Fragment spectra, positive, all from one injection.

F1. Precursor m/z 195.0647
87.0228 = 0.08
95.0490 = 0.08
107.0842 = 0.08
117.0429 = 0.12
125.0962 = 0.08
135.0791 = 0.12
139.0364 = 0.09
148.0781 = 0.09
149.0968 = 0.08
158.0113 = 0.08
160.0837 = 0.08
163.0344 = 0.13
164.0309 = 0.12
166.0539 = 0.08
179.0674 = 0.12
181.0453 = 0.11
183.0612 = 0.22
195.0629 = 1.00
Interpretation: Low-mass fragments fit 95.0490 C6H7O+. No formula scored well. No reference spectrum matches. tR 1.1 min.

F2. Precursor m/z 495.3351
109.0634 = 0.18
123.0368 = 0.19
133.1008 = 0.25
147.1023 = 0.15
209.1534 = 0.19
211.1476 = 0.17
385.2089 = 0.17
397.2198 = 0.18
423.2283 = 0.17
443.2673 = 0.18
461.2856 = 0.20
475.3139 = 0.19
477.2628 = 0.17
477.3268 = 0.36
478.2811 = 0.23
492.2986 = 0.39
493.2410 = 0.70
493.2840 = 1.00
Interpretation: Low-mass fragments fit 133.1008 C10H13+. No formula scored well. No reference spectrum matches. tR 4.5 min.

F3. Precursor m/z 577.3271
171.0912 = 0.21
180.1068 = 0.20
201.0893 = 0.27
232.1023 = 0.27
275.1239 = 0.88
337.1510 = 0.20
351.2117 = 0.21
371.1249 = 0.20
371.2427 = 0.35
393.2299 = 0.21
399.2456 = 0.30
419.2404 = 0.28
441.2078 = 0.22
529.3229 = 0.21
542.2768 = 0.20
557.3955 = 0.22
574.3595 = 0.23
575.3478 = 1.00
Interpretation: Mass differences fit CH4S to 529.3229. Low-mass fragments fit 171.0912 C11H11N2+. No formula scored well. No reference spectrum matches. tR 5.5 min.

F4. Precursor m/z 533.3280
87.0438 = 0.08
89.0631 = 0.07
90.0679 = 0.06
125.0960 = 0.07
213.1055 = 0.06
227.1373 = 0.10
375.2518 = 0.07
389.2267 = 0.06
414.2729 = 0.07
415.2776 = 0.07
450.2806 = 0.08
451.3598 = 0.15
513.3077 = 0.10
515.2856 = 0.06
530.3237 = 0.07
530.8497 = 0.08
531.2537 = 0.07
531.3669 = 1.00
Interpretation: Low-mass fragments fit 125.0960 C8H13O+, 87.0438 C4H7O2+. No formula scored well. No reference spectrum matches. tR 5.8 min.
